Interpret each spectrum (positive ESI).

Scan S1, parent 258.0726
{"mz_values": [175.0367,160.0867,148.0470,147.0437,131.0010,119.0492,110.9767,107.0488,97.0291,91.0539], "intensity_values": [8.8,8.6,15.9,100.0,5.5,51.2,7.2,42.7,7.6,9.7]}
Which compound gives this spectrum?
By mass alone: 91.0539 C7H7+. Formula candidates: C7H17NO7P+ (score 0.08, explains 69%). RT 37 s.

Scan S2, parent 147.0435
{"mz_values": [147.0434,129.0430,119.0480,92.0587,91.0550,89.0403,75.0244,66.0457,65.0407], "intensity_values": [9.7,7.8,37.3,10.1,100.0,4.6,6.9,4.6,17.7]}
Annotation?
Ion formula probably C9H7O2+. May be an in-source fragment. Confidence 0.75. RT 139 s.
Fragment ions: 147.0434 = precursor; 119.0480 = C8H7O+ loss of CO; 91.0550 = C7H7+ loss of C2O2

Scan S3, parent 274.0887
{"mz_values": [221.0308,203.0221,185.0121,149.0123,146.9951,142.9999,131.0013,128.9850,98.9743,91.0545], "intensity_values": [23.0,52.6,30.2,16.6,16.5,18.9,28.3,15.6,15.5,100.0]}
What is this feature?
Reads as metal adduct ion. Confidence 0.51. RT 167 s.

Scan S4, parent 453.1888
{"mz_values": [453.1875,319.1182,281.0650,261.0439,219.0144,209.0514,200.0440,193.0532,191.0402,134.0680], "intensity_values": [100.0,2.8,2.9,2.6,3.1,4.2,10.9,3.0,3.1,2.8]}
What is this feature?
Ion formula probably C24H30NaO7+. A better scan would help confirm this. RT 333 s.

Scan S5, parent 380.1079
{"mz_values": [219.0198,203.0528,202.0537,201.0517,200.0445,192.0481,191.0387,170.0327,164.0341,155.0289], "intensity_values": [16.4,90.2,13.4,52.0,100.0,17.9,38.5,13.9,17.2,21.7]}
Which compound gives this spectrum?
Losses from the precursor: C6H12O6 to 200.0445. RT 382 s.

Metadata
Source given for the study: food metagenome
MS platform: maXis
Study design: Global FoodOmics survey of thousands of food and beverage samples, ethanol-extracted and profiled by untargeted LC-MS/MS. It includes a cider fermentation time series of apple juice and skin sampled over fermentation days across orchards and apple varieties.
Material: supernatant from fermenting juice
Time: day 1 of fermentation
Strain: apple variety Fuji
Method: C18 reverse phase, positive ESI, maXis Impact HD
Extract: methanol
Latitude and longitude as deposited: 33.07 N, 116.59 W
Dataset: GFOP - Food - Plate1-26;28
Tags: Food, Global FoodOmics, GFOP, Beverage
Accession: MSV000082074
